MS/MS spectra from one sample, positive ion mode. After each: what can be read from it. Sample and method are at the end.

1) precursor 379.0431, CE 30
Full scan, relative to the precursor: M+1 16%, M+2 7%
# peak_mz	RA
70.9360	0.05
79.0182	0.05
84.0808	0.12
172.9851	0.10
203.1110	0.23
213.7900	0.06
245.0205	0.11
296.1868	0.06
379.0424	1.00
Low-mass fragments fit 84.0808 C5H10N+, 79.0182 C5H3O+. Often a marker: 84.0808 (lysine or pipecolate immonium); isomers are possible. Eluted at 342 s.

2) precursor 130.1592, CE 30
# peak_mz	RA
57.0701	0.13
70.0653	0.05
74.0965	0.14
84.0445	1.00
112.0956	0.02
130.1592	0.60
Ion formula C8H20N+; adduct and structure open. The spectrum may be mixed. Eluted at 341 s.

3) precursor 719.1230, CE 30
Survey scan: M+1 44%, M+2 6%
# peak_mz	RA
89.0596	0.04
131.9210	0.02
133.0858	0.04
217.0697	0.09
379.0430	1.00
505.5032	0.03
C30H32KO18+; most likely C30H32O18 as [M+K]+. No structure assigned. Another ion of the same compound would help confirm this. Eluted at 341 s.
Peaks: 379.0430: C15H16KO9+ | 133.0858: C6H13O3+ | 89.0596: C4H9O2+

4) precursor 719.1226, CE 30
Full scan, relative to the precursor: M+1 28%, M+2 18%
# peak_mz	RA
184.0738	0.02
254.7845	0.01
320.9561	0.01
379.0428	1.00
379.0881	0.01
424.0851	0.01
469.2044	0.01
C30H32KO18+; most likely C30H32O18 as [M+K]+. No structure assigned. Another ion of the same compound would help confirm this. Eluted at 332 s.
Peaks: 379.0428: C15H16KO9+

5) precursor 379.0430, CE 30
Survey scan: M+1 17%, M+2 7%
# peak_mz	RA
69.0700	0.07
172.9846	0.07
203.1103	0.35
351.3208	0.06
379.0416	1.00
Ion formula C15H16KO9+; adduct and structure open. Another ion of the same compound would help confirm this. Eluted at 338 s.

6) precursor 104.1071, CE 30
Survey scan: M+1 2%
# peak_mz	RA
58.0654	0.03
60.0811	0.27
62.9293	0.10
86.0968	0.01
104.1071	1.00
Likely Choline, C[N+](C)(C)CCO or a close isomer (C5H14NO, [M]+). Class: Organonitrogen compounds. Eluted at 336 s.
Peaks: 104.1071: C5H14NO+ precursor | 60.0811: C3H10N+ | 58.0654: C3H8N+
Ranked candidates for C5H14NO [M]+: Choline, C[N+](C)(C)CCO 46% | something else 54%

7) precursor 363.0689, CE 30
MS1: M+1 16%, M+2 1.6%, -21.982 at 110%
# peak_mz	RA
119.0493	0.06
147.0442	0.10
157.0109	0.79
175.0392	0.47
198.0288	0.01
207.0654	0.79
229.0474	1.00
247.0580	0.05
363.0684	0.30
Likely Sinapoyl malate, COc1cc(C=CC(=O)OC(CC(=O)O)C(=O)O)cc(OC)c1O (C15H16O9, [M+Na]+). Class: Cinnamic acids and derivatives. Eluted at 332 s.
Peaks: 363.0684: C15H16NaO9+ precursor | 247.0580: C11H12NaO5+ | 229.0474: C11H10NaO4+ | 207.0654: C11H11O4+ from *C(=O)C=Cc1cc(OC)c(O)c(OC)c1 | 175.0392: C10H7O3+ | 157.0109: C4H6NaO5+ | 147.0442: C9H7O2+ coumaroyl acylium | 119.0493: C8H7O+
Ranked candidates for C15H16O9 [M+Na]+: Sinapoyl malate, COc1cc(C=CC(=O)OC(CC(=O)O)C(=O)O)cc(OC)c1O 83% | something else 17%

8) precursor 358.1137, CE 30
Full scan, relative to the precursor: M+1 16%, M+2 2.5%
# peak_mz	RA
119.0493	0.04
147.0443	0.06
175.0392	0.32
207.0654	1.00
[M+NH4]+ of C15H16O9; best candidate, uncertain: Sinapoyl malate, COc1cc(C=CC(=O)OC(CC(=O)O)C(=O)O)cc(OC)c1O. Class: Cinnamic acids and derivatives. Eluted at 337 s.
Peaks: 207.0654: C11H11O4+ | 175.0392: C10H7O3+ | 147.0443: C9H7O2+ | 119.0493: C8H7O+
Ranked candidates for C15H16O9 [M+NH4]+: Sinapoyl malate, COc1cc(C=CC(=O)OC(CC(=O)O)C(=O)O)cc(OC)c1O 55% | something else 45%

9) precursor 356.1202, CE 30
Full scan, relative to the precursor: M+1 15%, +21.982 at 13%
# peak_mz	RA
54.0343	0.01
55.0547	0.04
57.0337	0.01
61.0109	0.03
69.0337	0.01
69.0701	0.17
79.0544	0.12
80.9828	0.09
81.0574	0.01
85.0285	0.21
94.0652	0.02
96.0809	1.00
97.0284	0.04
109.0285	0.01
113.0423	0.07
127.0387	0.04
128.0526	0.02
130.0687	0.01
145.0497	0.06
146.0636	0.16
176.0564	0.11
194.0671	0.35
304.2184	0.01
Likely 5-Methylthiopentyldesulfoglucosinolate, CSCCCCCC(=NO)SC1OC(CO)C(O)C(O)C1O (C13H25NO6S2, [M+H]+). Class: Organooxygen compounds. Eluted at 333 s.
Peaks: 194.0671: C7H16NOS2+ from *SC(CCCCCSC)=NO | 176.0564: C7H14NS2+ | 146.0636: C6H12NOS+ | 145.0497: C6H9O4+ | 113.0423: C6H9S+ | 97.0284: C5H5O2+ | 96.0809: C6H10N+ | 85.0285: C4H5O2+ | 79.0544: C6H7+ | 69.0701: C5H9+
Ranked candidates for C13H25NO6S2 [M+H]+: 5-Methylthiopentyldesulfoglucosinolate, CSCCCCCC(=NO)SC1OC(CO)C(O)C(O)C1O 70% | C[S+]([O-])CCCCCC(=N)SC1OC(CO)C(O)C(O)C1O 4% | something else 26%

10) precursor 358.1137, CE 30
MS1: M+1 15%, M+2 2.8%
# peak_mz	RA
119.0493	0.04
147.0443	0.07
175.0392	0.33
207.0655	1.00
[M+NH4]+ of C15H16O9; best candidate, uncertain: Sinapoyl malate, COc1cc(C=CC(=O)OC(CC(=O)O)C(=O)O)cc(OC)c1O. Class: Cinnamic acids and derivatives. Eluted at 341 s.
Peaks: 207.0655: C11H11O4+ | 175.0392: C10H7O3+ | 147.0443: C9H7O2+ | 119.0493: C8H7O+
Ranked candidates for C15H16O9 [M+NH4]+: Sinapoyl malate, COc1cc(C=CC(=O)OC(CC(=O)O)C(=O)O)cc(OC)c1O 55% | something else 45%

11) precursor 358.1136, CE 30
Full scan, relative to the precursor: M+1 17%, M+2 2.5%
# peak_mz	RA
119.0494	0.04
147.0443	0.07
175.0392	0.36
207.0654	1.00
[M+NH4]+ of C15H16O9; best candidate, uncertain: Sinapoyl malate, COc1cc(C=CC(=O)OC(CC(=O)O)C(=O)O)cc(OC)c1O. Class: Cinnamic acids and derivatives. Eluted at 334 s.
Peaks: 207.0654: C11H11O4+ | 175.0392: C10H7O3+ | 147.0443: C9H7O2+ | 119.0494: C8H7O+
Ranked candidates for C15H16O9 [M+NH4]+: Sinapoyl malate, COc1cc(C=CC(=O)OC(CC(=O)O)C(=O)O)cc(OC)c1O 55% | something else 45%

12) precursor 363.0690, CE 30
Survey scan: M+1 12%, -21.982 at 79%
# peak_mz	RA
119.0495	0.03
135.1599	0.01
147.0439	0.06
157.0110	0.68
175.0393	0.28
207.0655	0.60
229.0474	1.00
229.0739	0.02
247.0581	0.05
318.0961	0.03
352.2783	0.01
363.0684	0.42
Likely Sinapoyl malate, COc1cc(C=CC(=O)OC(CC(=O)O)C(=O)O)cc(OC)c1O (C15H16O9, [M+Na]+). Class: Cinnamic acids and derivatives. Eluted at 342 s.
Peaks: 363.0684: C15H16NaO9+ precursor | 247.0581: C11H12NaO5+ | 229.0474: C11H10NaO4+ | 207.0655: C11H11O4+ from *C(=O)C=Cc1cc(OC)c(O)c(OC)c1 | 175.0393: C10H7O3+ | 157.0110: C4H6NaO5+ | 147.0439: C9H7O2+ coumaroyl acylium
Ranked candidates for C15H16O9 [M+Na]+: Sinapoyl malate, COc1cc(C=CC(=O)OC(CC(=O)O)C(=O)O)cc(OC)c1O 83% | something else 17%

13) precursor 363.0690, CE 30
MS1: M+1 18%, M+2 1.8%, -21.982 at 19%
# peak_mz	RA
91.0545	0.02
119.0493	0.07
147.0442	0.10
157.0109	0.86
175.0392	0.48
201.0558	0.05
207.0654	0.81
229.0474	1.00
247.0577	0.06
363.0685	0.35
Likely Sinapoyl malate, COc1cc(C=CC(=O)OC(CC(=O)O)C(=O)O)cc(OC)c1O (C15H16O9, [M+Na]+). Class: Cinnamic acids and derivatives. Eluted at 339 s.
Peaks: 363.0685: C15H16NaO9+ precursor | 247.0577: C11H12NaO5+ | 229.0474: C11H10NaO4+ | 207.0654: C11H11O4+ from *C(=O)C=Cc1cc(OC)c(O)c(OC)c1 | 201.0558: C12H9O3+ | 175.0392: C10H7O3+ | 157.0109: C4H6NaO5+ | 147.0442: C9H7O2+ coumaroyl acylium | 119.0493: C8H7O+
Ranked candidates for C15H16O9 [M+Na]+: Sinapoyl malate, COc1cc(C=CC(=O)OC(CC(=O)O)C(=O)O)cc(OC)c1O 83% | something else 17%

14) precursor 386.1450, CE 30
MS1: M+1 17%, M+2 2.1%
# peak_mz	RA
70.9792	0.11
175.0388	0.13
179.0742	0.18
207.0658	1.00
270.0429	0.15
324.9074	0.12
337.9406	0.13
Tentative composition C17H24NO9+. Eluted at 340 s.
Peaks: 207.0658: C11H11O4+ | 175.0388: C10H7O3+

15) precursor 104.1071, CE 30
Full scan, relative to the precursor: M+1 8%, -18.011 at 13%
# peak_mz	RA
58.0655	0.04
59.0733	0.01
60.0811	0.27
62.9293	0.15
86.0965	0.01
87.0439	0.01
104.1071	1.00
Likely Choline, C[N+](C)(C)CCO (C5H14NO, [M]+). Class: Organonitrogen compounds. Eluted at 339 s.
Peaks: 104.1071: C5H14NO+ precursor | 60.0811: C3H10N+ protonated trimethylamine | 58.0655: C3H8N+ dimethyliminium
Ranked candidates for C5H14NO [M]+: Choline, C[N+](C)(C)CCO 89% | something else 11%

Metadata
Organism: Arabidopsis thaliana
Acquired on: Thermo Q Exactive HF hybrid Orbitrap
This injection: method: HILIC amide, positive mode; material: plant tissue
Dataset: Arabidopsis Nit1 knockout metabolomics
